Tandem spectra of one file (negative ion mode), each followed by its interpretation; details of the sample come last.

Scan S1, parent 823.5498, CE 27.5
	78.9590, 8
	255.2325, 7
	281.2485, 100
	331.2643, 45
Composition C46H80O10P-; not identified further. Class: Glycerophospholipids. Confidence 0.98.
Peak formulas, by exact mass: 78.9590 O3P-; 281.2485 C18H33O2-; 331.2643 C22H35O2-

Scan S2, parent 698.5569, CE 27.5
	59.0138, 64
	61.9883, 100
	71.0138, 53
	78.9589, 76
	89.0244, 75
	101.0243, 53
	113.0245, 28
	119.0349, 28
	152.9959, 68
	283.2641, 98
Ion formula probably C40H76NO8-. Confidence 0.64.
Peak formulas, by exact mass: 59.0138 C2H3O2-; 71.0138 C3H3O2-; 89.0244 C3H5O3-; 101.0243 C4H5O3-; 113.0245 C5H5O3-; 119.0349 C4H7O4-; 283.2641 C18H35O2-

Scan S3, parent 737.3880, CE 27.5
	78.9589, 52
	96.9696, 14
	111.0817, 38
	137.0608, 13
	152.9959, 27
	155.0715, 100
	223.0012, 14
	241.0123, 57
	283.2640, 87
Ion formula probably C35H62O14P-. Class: Glycerophospholipids. Confidence 0.62.
Peak formulas, by exact mass: 78.9589 O3P-; 96.9696 H2O4P-; 111.0817 C7H11O-; 137.0608 C8H9O2-; 155.0715 C8H11O3-; 223.0012 C6H8O7P-; 241.0123 C6H10O8P-; 283.2640 C18H35O2-

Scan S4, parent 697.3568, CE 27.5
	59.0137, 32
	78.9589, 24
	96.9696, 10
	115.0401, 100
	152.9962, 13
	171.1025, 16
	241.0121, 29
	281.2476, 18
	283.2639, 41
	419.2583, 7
Tentatively the lipid PI 23:1;O (C32H59O14P, [M-H]-). Confidence 0.88.
Peak formulas, by exact mass: 59.0137 C2H3O2-; 78.9589 O3P-; 96.9696 H2O4P-; 115.0401 C5H7O3-; 171.1025 C9H15O3-; 241.0121 C6H10O8P-; 281.2476 C18H33O2-; 283.2639 C18H35O2-

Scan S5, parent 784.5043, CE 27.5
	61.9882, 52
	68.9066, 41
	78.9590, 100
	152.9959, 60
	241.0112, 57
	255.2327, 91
Ion formula probably C42H73NO10P-. What was isolated is the M+2 isotope of that ion. Confidence 0.82.

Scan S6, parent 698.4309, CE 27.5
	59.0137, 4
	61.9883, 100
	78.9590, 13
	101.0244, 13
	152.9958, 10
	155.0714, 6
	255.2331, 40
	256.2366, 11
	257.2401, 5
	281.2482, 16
Formula candidates: C37H66NO7P2- 0.66. Assuming C37H66NO7P2-: main product ions: 281.2482 C18H33O2-, 155.0714 C8H11O3-, 101.0244 C4H5O3-, 78.9590 O3P-, 59.0137 C2H3O2-.

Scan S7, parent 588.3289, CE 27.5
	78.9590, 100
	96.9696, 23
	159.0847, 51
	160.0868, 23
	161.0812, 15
Tentatively the lipid PE 24:3;O (C29H52NO9P, [M-H]-). This scan alone may not settle the call. Confidence 0.56.
Peak formulas, by exact mass: 78.9590 O3P-; 96.9696 H2O4P-; 161.0812 C7H13O4-

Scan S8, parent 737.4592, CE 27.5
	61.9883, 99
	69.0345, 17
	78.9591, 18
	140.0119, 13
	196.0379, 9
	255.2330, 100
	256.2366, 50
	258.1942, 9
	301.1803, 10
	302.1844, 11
Not annotated.

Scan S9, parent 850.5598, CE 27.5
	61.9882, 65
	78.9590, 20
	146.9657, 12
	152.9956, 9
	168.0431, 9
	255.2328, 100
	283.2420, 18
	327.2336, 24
Ion formula probably C47H81NO10P-. Confidence 0.72.
Peak formulas, by exact mass: 78.9590 O3P-; 168.0431 C4H11NO4P-; 327.2336 C22H31O2-

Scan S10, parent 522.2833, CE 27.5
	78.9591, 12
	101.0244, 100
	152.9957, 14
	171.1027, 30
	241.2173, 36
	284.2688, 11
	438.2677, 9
Tentatively the lipid LPS 18:1 (C24H46NO9P, [M-H]-). Confidence 0.63.
Peak formulas, by exact mass: 78.9591 O3P-; 101.0244 C4H5O3-; 171.1027 C9H15O3-; 241.2173 C15H29O2-

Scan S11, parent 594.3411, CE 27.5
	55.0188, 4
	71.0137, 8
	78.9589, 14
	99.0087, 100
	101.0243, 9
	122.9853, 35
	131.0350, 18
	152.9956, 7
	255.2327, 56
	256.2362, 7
Probably PC 20:1;O2, C28H54NO10P, as [M-H]-. Confidence 0.77.
Peak formulas, by exact mass: 71.0137 C3H3O2-; 78.9589 O3P-; 99.0087 C4H3O3-; 101.0243 C4H5O3-; 122.9853 C2H4O4P-; 131.0350 C5H7O4-

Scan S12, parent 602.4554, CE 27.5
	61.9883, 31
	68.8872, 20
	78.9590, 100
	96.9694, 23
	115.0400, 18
Ion formula probably C33H65NO6P-. Class: Sphingolipids. Confidence 0.82.
Peak formulas, by exact mass: 78.9590 O3P-; 96.9694 H2O4P-; 115.0400 C5H7O3-

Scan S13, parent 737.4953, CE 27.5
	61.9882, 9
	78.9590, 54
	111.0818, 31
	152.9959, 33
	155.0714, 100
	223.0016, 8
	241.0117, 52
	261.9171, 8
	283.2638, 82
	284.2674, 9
Unknown.

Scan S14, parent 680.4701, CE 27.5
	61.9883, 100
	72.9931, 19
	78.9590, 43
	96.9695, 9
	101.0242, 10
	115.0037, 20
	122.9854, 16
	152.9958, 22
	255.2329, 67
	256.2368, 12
Unassigned.

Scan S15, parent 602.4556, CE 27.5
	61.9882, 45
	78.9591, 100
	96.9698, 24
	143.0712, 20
Ion formula probably C33H65NO6P-. Class: Sphingolipids. Confidence 0.84.
Peak formulas, by exact mass: 78.9591 O3P-; 96.9698 H2O4P-; 143.0712 C7H11O3-

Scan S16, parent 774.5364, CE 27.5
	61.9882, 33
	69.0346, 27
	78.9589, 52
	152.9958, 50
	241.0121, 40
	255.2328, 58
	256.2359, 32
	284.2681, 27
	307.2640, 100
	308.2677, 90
Composition C42H78O10P-; not identified further. Class: Glycerophospholipids. What was isolated is the M+1 isotope of that ion. Confidence 0.97.

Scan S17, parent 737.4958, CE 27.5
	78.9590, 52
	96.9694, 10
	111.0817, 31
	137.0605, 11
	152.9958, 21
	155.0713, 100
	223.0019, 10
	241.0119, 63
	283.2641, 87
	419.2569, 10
No annotation.

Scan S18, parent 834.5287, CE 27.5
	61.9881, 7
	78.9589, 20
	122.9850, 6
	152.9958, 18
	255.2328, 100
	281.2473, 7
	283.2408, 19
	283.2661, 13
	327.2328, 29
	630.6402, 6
Tentatively the lipid PS 40:6 (C46H78NO10P, [M-H]-). Confidence 0.63.
Peak formulas, by exact mass: 78.9589 O3P-; 122.9850 C2H4O4P-; 327.2328 C22H31O2-

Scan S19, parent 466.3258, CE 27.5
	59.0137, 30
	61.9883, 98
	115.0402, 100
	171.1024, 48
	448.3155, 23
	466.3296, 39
Mass differences fit H2O to 448.3155.

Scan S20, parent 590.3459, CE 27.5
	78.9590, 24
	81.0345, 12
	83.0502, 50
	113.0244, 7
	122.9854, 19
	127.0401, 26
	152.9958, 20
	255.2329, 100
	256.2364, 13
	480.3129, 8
Formula candidates: C29H53NO9P- 0.88. If right, neutral C29H54NO9P, [M-H]-. Assuming C29H53NO9P-: assigned ions: 127.0401 C6H7O3-, 122.9854 C2H4O4P-, 113.0244 C5H5O3-, 83.0502 C5H7O-, 81.0345 C5H5O-, 78.9590 O3P-.

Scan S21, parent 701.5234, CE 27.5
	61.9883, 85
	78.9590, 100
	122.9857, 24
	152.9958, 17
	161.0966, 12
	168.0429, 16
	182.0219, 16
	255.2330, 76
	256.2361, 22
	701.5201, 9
No annotation.

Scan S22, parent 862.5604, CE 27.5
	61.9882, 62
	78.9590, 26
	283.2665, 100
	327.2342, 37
Ion formula probably C48H81NO10P-.

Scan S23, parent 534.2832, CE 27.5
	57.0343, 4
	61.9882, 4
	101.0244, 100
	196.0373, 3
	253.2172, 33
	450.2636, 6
Formula candidates: C25H45NO9P- 0.84. If right, neutral C25H46NO9P, [M-H]-. Assuming C25H45NO9P-: fragment formulas: 450.2636 C21H41NO7P-, 253.2172 C16H29O2-, 101.0244 C4H5O3-.

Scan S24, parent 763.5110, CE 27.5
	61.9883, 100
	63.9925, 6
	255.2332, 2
Composition C43H73NO8P-; not identified further. Class: Glycerophospholipids. What was isolated is the M+1 isotope of that ion. Confidence 0.94.

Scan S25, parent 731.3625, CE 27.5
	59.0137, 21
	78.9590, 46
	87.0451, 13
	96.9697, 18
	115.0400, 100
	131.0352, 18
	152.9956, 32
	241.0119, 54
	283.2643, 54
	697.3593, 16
No annotation.

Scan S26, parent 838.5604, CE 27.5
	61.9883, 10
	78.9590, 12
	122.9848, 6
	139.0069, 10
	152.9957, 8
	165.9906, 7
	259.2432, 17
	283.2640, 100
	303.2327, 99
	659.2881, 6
Ion formula probably C46H81NO10P-. Class: Glycerophospholipids. Confidence 0.69.
Peak formulas, by exact mass: 78.9590 O3P-; 122.9848 C2H4O4P-; 165.9906 C3H5NO5P-; 259.2432 C19H31-; 283.2640 C18H35O2-; 303.2327 C20H31O2-

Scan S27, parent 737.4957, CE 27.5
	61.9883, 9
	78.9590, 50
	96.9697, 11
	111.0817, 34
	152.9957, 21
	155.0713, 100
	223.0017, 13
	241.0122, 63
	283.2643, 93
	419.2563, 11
Formula candidates: C38H74O11P- 0.42.

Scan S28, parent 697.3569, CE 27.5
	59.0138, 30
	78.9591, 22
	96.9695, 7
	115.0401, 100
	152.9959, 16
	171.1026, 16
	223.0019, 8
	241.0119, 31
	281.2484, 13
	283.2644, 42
Tentatively the lipid PI 23:1;O (C32H59O14P, [M-H]-). Confidence 0.88.
Peak formulas, by exact mass: 59.0138 C2H3O2-; 78.9591 O3P-; 96.9695 H2O4P-; 115.0401 C5H7O3-; 171.1026 C9H15O3-; 223.0019 C6H8O7P-; 241.0119 C6H10O8P-; 281.2484 C18H33O2-; 283.2644 C18H35O2-

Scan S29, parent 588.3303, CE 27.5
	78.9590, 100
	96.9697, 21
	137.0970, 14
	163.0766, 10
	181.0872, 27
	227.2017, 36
Tentatively the lipid PE 24:3;O (C29H52NO9P, [M-H]-). Confidence 0.64.
Peak formulas, by exact mass: 78.9590 O3P-; 96.9697 H2O4P-; 137.0970 C9H13O-; 163.0766 C10H11O2-; 181.0872 C10H13O3-; 227.2017 C14H27O2-

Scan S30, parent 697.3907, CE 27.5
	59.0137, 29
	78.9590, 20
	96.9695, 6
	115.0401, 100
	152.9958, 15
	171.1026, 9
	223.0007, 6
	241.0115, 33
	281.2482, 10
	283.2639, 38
Unknown.

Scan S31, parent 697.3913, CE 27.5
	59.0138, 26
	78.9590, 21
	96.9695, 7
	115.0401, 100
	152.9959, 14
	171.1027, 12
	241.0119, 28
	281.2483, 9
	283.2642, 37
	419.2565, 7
Formula candidates: C33H62O13P- 0.31.

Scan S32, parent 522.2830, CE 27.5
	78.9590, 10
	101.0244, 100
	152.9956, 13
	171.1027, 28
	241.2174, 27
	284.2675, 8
Tentatively the lipid LPS 18:1 (C24H46NO9P, [M-H]-). Confidence 0.63.
Peak formulas, by exact mass: 78.9590 O3P-; 101.0244 C4H5O3-; 171.1027 C9H15O3-; 241.2174 C15H29O2-

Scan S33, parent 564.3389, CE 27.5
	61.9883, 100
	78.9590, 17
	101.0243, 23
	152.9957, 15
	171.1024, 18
Not annotated.

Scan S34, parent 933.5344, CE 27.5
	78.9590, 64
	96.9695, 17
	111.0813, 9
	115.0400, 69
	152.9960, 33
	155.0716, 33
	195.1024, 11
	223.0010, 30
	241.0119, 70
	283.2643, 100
Ion formula probably C47H82O16P-. Class: Glycerophospholipids. Confidence 0.69.
Peak formulas, by exact mass: 78.9590 O3P-; 96.9695 H2O4P-; 111.0813 C7H11O-; 115.0400 C5H7O3-; 155.0716 C8H11O3-; 195.1024 C11H15O3-; 223.0010 C6H8O7P-; 241.0119 C6H10O8P-; 283.2643 C18H35O2-
